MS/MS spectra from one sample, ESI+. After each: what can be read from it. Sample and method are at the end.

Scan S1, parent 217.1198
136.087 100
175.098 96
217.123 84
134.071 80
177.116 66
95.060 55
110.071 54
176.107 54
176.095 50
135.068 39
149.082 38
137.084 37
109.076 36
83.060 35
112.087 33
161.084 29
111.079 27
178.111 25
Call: Small ions: 109.076 C6H9N2+, 95.060 C5H7N2+, 83.060 C4H7N2+. Formula candidates: C10H13N6+, score 0.12. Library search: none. Eluted at 403 s.

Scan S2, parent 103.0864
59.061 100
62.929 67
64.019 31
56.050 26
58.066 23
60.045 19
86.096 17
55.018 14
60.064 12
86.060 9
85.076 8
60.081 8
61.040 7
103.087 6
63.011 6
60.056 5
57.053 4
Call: C4H11N2O+; most likely C4H10N2O as [M+H]+. No structure assigned. Eluted at 408 s.
Fragment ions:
- m/z 55.018 C3H3O+
- m/z 56.050 C3H6N+
- m/z 58.066 C3H8N+
- m/z 59.061 C2H7N2+
- m/z 60.045 C2H6NO+
- m/z 60.081 C3H10N+
- m/z 85.076 C4H9N2+
- m/z 86.060 C4H8NO+
- m/z 103.087 precursor

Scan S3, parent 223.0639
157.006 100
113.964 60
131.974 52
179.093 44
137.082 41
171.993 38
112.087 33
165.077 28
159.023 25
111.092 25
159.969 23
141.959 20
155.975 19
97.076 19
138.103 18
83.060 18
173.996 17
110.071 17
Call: Small ions: 111.092 C6H11N2+, 97.076 C5H9N2+, 83.060 C4H7N2+. Formula: undetermined. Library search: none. Eluted at 424 s.

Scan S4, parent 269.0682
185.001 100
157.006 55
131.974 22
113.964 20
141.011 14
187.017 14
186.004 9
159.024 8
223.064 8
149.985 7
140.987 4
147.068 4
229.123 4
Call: Reads as iron adduct ion (FeC9H17N4O2+). Eluted at 435 s.

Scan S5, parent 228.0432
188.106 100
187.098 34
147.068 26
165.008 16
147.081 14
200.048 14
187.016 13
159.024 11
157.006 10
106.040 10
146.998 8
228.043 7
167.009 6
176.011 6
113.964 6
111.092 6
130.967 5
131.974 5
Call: Mass differences fit CO to 200.048. Formula: undetermined. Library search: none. Eluted at 441 s.

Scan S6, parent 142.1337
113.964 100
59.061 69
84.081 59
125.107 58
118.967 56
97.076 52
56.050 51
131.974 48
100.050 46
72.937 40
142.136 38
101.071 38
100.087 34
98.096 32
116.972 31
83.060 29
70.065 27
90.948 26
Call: C7H16N3+; most likely C7H15N3 as [M+H]+. No structure assigned. Eluted at 454 s.
Fragment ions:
- m/z 56.050 C3H6N+
- m/z 59.061 C2H7N2+
- m/z 70.065 C4H8N+
- m/z 83.060 C4H7N2+
- m/z 84.081 C5H10N+
- m/z 97.076 C5H9N2+
- m/z 98.096 C6H12N+
- m/z 100.087 C4H10N3+
- m/z 125.107 C7H13N2+

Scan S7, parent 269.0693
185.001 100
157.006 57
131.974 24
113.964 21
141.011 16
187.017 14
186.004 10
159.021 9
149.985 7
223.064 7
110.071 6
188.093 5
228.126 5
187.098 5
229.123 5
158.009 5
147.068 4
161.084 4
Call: Reads as iron adduct ion (FeC9H17N4O2+). Eluted at 457 s.

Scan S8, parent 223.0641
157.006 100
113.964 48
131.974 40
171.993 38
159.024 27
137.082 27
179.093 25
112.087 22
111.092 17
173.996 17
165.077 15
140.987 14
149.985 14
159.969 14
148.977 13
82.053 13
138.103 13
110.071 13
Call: Small ions: 111.092 C6H11N2+. Formula: undetermined. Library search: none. Eluted at 458 s.

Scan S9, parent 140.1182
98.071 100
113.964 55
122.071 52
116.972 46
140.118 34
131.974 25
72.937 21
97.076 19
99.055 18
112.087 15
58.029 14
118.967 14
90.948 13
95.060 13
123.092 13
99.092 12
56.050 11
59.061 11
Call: C7H14N3+; most likely C7H13N3 as [M+H]+. No structure assigned. Eluted at 465 s.

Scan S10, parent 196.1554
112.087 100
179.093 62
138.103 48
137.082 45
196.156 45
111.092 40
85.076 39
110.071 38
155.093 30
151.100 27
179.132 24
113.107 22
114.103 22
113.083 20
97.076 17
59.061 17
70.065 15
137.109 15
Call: Best ion formula, uncertain: C9H18N5+. Eluted at 465 s.
Fragment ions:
- m/z 59.061 C2H7N2+
- m/z 70.065 C4H8N+
- m/z 85.076 C4H9N2+
- m/z 97.076 C5H9N2+
- m/z 110.071 C5H8N3+
- m/z 111.092 C6H11N2+
- m/z 112.087 C5H10N3+
- m/z 113.107 C6H13N2+
- m/z 114.103 C5H12N3+
- m/z 137.082 C6H9N4+
- m/z 138.103 C7H12N3+
- m/z 196.156 precursor

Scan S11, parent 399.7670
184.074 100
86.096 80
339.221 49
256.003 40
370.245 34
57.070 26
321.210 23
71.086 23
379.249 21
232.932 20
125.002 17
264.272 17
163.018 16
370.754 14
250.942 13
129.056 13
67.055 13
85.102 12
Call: Small ions: 86.096 C5H12N+, 85.102 C6H13+, 71.086 C5H11+, 67.055 C5H7+, 57.070 C4H9+. Formula: undetermined. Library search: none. Eluted at 471 s.

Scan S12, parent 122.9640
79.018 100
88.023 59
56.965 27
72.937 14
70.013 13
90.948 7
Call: Likely inorganic or metal-containing ion. This scan alone may not settle the call. Eluted at 474 s.

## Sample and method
Source: Mus musculus
Acquired on: Q-Exactive
Preparation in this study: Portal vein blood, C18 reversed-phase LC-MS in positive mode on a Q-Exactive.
Sample: treatment: intermittent hypoxia (IHH); material: portal vein blood; method: C18 reversed-phase, positive mode, Q-Exactive; genotype: LDLR knockout; latitude and longitude as deposited: 32.84 N, 117.26 W; time: 4 weeks; medium: high-fat diet
Data set: Mouse Blood Metabolites
Accession: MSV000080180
